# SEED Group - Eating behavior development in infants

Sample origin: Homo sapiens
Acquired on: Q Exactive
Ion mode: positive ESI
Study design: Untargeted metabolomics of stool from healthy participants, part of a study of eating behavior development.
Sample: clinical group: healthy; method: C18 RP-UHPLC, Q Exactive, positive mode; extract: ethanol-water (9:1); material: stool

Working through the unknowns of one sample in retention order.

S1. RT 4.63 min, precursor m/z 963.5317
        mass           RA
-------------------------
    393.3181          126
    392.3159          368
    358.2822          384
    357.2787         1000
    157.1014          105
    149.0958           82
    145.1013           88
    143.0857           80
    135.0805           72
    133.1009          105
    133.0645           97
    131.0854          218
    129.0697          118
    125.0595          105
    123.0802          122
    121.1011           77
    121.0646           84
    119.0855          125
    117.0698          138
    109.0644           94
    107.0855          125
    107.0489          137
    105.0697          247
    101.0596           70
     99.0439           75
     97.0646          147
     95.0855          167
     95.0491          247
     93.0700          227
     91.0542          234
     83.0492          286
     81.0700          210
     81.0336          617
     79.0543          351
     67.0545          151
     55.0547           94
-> Small ions: 157.1014 C12H13+, 145.1013 C11H13+, 143.0857 C11H11+, 135.0805 C9H11O+, 131.0854 C10H11+, 129.0697 C10H9+, 125.0595 C7H9O2+, 123.0802 C8H11O+, 121.1011 C9H13+, 121.0646 C8H9O+, 119.0855 C9H11+, 117.0698 C9H9+, 107.0855 C8H11+, 107.0489 C7H7O+, 105.0697 C8H9+, 101.0596 C5H9O2+, 99.0439 C5H7O2+, 97.0646 C6H9O+, 95.0855 C7H11+, 95.0491 C6H7O+, 93.0700 C7H9+, 91.0542 C7H7+, 83.0492 C5H7O+, 81.0700 C6H9+, 81.0336 C5H5O+, 79.0543 C6H7+, 67.0545 C5H7+, 55.0547 C4H7+.

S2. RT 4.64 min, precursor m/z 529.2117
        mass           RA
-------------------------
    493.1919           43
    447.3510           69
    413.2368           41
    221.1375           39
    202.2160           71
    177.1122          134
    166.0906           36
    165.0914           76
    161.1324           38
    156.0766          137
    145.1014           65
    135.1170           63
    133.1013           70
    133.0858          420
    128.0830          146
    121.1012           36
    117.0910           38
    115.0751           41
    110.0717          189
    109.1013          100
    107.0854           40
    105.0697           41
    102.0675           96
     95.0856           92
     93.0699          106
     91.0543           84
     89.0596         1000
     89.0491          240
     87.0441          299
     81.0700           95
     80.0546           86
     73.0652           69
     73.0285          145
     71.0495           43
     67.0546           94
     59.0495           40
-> Small ions: 165.0914 C10H13O2+, 156.0766 C6H10N3O2+, 145.1014 C11H13+, 135.1170 C10H15+, 109.1013 C8H13+, 95.0856 C7H11+, 93.0699 C7H9+, 91.0543 C7H7+, 89.0596 C4H9O2+, 87.0441 C4H7O2+, 81.0700 C6H9+, 73.0652 C4H9O+, 73.0285 C3H5O2+, 67.0546 C5H7+.

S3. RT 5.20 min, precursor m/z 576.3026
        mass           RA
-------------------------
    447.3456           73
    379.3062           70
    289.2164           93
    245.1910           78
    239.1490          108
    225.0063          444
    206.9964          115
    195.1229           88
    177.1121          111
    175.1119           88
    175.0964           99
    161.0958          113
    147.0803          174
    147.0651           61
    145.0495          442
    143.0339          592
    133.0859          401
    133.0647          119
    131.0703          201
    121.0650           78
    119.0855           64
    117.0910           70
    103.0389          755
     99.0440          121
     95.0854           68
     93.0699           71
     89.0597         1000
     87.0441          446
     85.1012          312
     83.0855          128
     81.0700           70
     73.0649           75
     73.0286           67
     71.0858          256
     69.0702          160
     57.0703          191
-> Ion C24H50NO12S+, likely [M+NH4]+ of C24H46O12S; structure open. (p = 0.89).
Fragment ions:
- 57.0703: C4H9+
- 69.0702: C5H9+
- 71.0858: C5H11+
- 73.0286: C3H5O2+
- 73.0649: C4H9O+
- 81.0700: C6H9+
- 83.0855: C6H11+
- 85.1012: C6H13+
- 87.0441: C4H7O2+
- 89.0597: C4H9O2+
- 93.0699: C7H9+
- 95.0854: C7H11+
- 99.0440: C5H7O2+
- 103.0389: C4H7O3+
- 117.0910: C6H13O2+
- 119.0855: C9H11+
- 121.0650: C8H9O+
- 131.0703: C6H11O3+
- 133.0647: C9H9O+
- 143.0339: C6H7O4+
- 145.0495: C6H9O4+
- 147.0651: C6H11O4+
- 147.0803: C10H11O+
- 161.0958: C11H13O+
- 175.0964: C8H15O4+
- 175.1119: C12H15O+
- 177.1121: C8H17O4+
- 195.1229: C8H19O5+
- 206.9964: C6H7O6S+
- 225.0063: C6H9O7S+
- 239.1490: C10H23O6+
- 245.1910: C17H25O+
- 289.2164: C19H29O2+
- 379.3062: C20H43O6+ loss of C4H7NO6S

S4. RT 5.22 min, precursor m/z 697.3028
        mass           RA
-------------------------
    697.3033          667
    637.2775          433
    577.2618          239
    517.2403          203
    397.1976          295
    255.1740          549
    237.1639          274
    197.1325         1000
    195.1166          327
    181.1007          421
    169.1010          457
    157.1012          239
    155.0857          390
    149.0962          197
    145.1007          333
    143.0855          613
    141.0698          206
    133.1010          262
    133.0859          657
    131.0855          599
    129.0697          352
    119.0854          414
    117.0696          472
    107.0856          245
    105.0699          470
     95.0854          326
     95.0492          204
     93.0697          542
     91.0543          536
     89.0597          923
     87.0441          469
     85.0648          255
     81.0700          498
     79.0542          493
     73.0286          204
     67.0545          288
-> Formula candidates: C34H49O15+, score 0.20. Neutral losses: C6H12O6 to 517.2403. Small ions: 169.1010 C13H13+, 157.1012 C12H13+, 155.0857 C12H11+, 149.0962 C10H13O+, 145.1007 C11H13+, 143.0855 C11H11+, 141.0698 C11H9+, 131.0855 C10H11+, 129.0697 C10H9+, 119.0854 C9H11+, 117.0696 C9H9+, 107.0856 C8H11+, 105.0699 C8H9+, 95.0854 C7H11+, 95.0492 C6H7O+, 93.0697 C7H9+, 91.0543 C7H7+, 89.0597 C4H9O2+, 87.0441 C4H7O2+, 85.0648 C5H9O+, 81.0700 C6H9+, 79.0542 C6H7+, 73.0286 C3H5O2+, 67.0545 C5H7+.

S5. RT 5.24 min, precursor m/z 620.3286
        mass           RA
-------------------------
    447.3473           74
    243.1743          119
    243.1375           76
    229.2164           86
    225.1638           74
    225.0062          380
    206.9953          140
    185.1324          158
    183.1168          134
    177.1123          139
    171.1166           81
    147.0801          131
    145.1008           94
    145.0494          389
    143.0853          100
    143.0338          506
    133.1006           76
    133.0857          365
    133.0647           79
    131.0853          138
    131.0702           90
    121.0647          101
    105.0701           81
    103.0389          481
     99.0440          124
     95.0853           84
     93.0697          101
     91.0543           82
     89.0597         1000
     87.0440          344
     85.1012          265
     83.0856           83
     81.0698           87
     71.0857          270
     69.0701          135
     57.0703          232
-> Ion C26H54NO13S+, likely [M+NH4]+ of C26H50O13S; structure open. A better scan would help confirm this. (p = 0.74).
Fragment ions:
- 57.0703: C4H9+
- 69.0701: C5H9+
- 71.0857: C5H11+
- 81.0698: C6H9+
- 83.0856: C6H11+
- 85.1012: C6H13+
- 87.0440: C4H7O2+
- 89.0597: C4H9O2+
- 91.0543: C7H7+
- 93.0697: C7H9+
- 95.0853: C7H11+
- 99.0440: C5H7O2+
- 103.0389: C4H7O3+
- 105.0701: C8H9+
- 121.0647: C8H9O+
- 131.0702: C6H11O3+
- 131.0853: C10H11+
- 133.0647: C9H9O+
- 143.0338: C6H7O4+
- 143.0853: C11H11+
- 145.0494: C6H9O4+
- 145.1008: C11H13+
- 147.0801: C10H11O+
- 171.1166: C13H15+
- 177.1123: C8H17O4+
- 183.1168: C14H15+
- 185.1324: C14H17+
- 206.9953: C6H7O6S+
- 225.0062: C6H9O7S+
- 225.1638: C17H21+
- 229.2164: C14H29O2+
- 243.1375: C16H19O2+
- 243.1743: C17H23O+

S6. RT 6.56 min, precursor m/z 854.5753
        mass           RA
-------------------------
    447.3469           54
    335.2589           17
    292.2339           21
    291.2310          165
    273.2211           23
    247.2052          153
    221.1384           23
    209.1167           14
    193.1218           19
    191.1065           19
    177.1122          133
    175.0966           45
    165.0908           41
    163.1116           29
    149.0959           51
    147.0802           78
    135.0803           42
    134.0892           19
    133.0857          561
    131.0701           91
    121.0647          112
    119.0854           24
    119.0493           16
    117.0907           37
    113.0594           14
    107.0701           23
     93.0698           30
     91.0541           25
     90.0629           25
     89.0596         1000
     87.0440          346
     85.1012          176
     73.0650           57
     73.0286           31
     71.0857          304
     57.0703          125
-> Small ions: 149.0959 C10H13O+, 131.0701 C6H11O3+, 121.0647 C8H9O+, 89.0596 C4H9O2+, 87.0440 C4H7O2+, 85.1012 C6H13+, 73.0650 C4H9O+, 71.0857 C5H11+, 57.0703 C4H9+.

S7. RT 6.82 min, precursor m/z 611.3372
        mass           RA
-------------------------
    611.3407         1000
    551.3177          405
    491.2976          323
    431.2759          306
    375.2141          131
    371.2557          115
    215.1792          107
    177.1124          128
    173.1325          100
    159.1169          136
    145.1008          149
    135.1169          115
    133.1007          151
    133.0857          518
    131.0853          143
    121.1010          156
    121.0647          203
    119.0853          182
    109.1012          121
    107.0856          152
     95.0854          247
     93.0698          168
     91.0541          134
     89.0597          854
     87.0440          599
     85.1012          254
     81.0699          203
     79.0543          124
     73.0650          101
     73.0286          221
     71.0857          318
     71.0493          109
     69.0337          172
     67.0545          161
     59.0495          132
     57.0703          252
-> Formula candidates: C27H51N2O13+, score 0.17. Neutral losses: C2H4O2 to 551.3177, C6H12O6 to 431.2759. Small ions: 173.1325 C13H17+, 159.1169 C12H15+, 145.1008 C11H13+, 135.1169 C10H15+, 131.0853 C10H11+, 121.1010 C9H13+, 121.0647 C8H9O+, 119.0853 C9H11+, 109.1012 C8H13+, 107.0856 C8H11+, 95.0854 C7H11+, 93.0698 C7H9+, 91.0541 C7H7+, 89.0597 C4H9O2+, 87.0440 C4H7O2+, 85.1012 C6H13+, 81.0699 C6H9+, 79.0543 C6H7+, 73.0650 C4H9O+, 73.0286 C3H5O2+, 71.0857 C5H11+, 71.0493 C4H7O+, 69.0337 C4H5O+, 67.0545 C5H7+, 59.0495 C3H7O+, 57.0703 C4H9+.

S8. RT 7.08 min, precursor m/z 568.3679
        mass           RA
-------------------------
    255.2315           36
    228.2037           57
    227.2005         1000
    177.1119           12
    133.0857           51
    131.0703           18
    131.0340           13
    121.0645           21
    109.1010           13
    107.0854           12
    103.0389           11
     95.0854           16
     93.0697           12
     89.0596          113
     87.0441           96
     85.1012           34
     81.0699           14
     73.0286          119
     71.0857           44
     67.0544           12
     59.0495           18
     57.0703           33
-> Formula candidates: C27H54NO11+, score 0.68. The first would be C27H50O11 as [M+NH4]+. If C27H54NO11+: fragments: 227.2005 C14H27O2+, 89.0596 C4H9O2+, 87.0441 C4H7O2+, 73.0286 C3H5O2+, 71.0857 C5H11+.

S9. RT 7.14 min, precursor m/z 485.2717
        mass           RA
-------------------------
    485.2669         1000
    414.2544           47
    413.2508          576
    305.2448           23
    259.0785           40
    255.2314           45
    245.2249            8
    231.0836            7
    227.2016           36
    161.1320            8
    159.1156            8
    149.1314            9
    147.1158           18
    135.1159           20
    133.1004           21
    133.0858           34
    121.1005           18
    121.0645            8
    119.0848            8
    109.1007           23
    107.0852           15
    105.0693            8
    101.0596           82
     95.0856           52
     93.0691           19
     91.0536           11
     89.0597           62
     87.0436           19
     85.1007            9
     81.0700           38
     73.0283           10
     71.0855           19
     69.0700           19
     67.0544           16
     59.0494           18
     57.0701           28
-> Formula candidates: C29H41O4S+, score 0.22; C23H42NaO9+, score 0.13. Small ions: 101.0596 C5H9O2+, 95.0856 C7H11+, 89.0597 C4H9O2+, 81.0700 C6H9+.

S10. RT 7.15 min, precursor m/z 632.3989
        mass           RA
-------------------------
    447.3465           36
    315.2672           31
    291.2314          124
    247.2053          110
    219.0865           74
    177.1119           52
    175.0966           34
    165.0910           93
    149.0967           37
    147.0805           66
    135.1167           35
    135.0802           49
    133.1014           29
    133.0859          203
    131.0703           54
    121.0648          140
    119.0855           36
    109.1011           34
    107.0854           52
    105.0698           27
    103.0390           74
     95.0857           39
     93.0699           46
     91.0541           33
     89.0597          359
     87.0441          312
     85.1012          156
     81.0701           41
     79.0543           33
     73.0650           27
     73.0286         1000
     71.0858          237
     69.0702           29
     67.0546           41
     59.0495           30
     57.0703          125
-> Tentative composition C32H58NO11+. (p = 0.57).
Fragment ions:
- 57.0703: C4H9+
- 67.0546: C5H7+
- 71.0858: C5H11+
- 73.0286: C3H5O2+
- 81.0701: C6H9+
- 85.1012: C6H13+
- 87.0441: C4H7O2+
- 89.0597: C4H9O2+
- 93.0699: C7H9+
- 103.0390: C4H7O3+
- 107.0854: C8H11+
- 121.0648: C8H9O+
- 131.0703: C6H11O3+
- 135.0802: C9H11O+
- 147.0805: C10H11O+
- 165.0910: C10H13O2+
- 177.1119: C8H17O4+
- 219.0865: C9H15O6+
- 247.2053: C17H27O+
- 291.2314: C19H31O2+

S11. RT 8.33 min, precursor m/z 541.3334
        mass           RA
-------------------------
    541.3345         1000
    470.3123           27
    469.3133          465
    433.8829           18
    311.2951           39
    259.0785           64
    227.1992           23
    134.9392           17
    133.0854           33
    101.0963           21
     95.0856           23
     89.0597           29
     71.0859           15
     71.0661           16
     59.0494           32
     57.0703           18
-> Tentative composition C27H50NaO9+. The call may need more than this one scan. (p = 0.74).
Ranked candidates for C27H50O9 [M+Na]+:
- CCCCCCCCC(CC(=O)O)OC(=O)CC(CCCCCCC)OC1OC(C)C(O)C(O)C1O (in silico): 9%
- CCCCCCCC(CC(=O)OC)OC(=O)CC(CCCCCCC)OC1OC(C)C(O)C(O)C1O (in silico): 3%
- something else: 88%
Fragment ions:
- 59.0494: C3H7O+
- 89.0597: C4H9O2+
- 95.0856: C7H11+
- 101.0963: C6H13O+
- 259.0785: C9H16NaO7+
- 311.2951: C20H39O2+
- 469.3133: C24H46NaO7+ loss of C3H4O2
- 541.3345: C27H50NaO9+ (precursor)
